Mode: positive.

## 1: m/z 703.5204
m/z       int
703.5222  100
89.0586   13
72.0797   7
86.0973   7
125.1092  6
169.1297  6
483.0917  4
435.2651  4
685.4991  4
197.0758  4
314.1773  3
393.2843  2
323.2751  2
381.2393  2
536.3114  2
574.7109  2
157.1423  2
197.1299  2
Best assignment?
Small ions: 89.0586 C4H9O2+, 86.0973 C5H12N+, 72.0797 C4H10N+. No confident formula. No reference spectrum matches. Elutes at 493 s.

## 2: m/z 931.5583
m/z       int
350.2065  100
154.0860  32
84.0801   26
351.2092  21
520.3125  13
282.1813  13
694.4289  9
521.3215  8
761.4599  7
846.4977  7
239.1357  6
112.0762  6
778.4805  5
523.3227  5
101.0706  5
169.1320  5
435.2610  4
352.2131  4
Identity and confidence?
Small ions: 112.0762 C6H10NO+, 84.0801 C5H10N+. No confident formula. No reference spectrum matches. Elutes at 492 s.

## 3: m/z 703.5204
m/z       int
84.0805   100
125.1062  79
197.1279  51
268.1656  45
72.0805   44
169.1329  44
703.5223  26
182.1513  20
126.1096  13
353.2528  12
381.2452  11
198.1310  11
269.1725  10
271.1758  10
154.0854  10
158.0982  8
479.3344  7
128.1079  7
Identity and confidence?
Small ions: 84.0805 C5H10N+, 72.0805 C4H10N+. No confident formula. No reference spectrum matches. Elutes at 491 s.

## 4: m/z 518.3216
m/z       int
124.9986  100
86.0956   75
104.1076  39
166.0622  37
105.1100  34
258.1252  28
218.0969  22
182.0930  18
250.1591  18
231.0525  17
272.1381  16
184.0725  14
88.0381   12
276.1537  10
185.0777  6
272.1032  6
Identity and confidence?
Likely the lipid LPC 18:3 (C26H48NO7P, [M+H]+). This scan alone may not settle the call. Elutes at 488 s.
Peak formulas, by exact mass: 86.0956 = C5H12N+; 104.1076 = C5H14NO+; 124.9986 = C2H6O4P+; 166.0622 = C5H13NO3P+; 182.0930 = C6H17NO3P+; 184.0725 = C5H15NO4P+; 218.0969 = C16H12N+; 250.1591 = C18H20N+; 258.1252 = C12H21NO3P+; 272.1032 = C12H19NO4P+

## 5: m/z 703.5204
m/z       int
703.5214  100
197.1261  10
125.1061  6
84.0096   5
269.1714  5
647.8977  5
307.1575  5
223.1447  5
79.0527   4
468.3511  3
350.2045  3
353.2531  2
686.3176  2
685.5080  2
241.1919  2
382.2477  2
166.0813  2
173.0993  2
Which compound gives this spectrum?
Neutral losses: H2O to 685.5080. No confident formula. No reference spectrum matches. Elutes at 490 s.

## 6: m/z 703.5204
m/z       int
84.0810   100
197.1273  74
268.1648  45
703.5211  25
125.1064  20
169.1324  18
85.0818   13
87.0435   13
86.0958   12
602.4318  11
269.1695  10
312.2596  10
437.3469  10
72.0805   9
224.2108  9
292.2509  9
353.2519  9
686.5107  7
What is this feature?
Small ions: 125.1064 C7H13N2+, 87.0435 C4H7O2+, 86.0958 C5H12N+, 84.0810 C5H10N+, 72.0805 C4H10N+. No confident formula. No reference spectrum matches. Elutes at 493 s.

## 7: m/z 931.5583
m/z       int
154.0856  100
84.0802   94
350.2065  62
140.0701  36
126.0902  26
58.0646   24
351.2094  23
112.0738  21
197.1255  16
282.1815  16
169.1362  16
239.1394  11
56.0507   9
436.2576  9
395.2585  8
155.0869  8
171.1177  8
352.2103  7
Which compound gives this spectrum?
Small ions: 84.0802 C5H10N+, 58.0646 C3H8N+. No confident formula. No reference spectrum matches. Elutes at 494 s.

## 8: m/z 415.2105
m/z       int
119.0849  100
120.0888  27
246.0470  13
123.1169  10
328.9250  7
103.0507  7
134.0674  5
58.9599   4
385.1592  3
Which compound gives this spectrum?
Best ion formula, uncertain: C24H31O6+. Elutes at 493 s.
Peak formulas, by exact mass: 119.0849 = C9H11+; 123.1169 = C9H15+

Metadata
Organisms in the study include: Tolypocladium inflatum, Tolypocladium geodes, Tolypocladium cylindrosporum, Tolypocladium tundrense
Acquired on: 6545 Q-TOF LC/MS
Preparation in this study: Fungal extracts were prefractionated and further separated by HPLC; fractions analysed on an Agilent 6545 Q-TOF LC/MS.
Data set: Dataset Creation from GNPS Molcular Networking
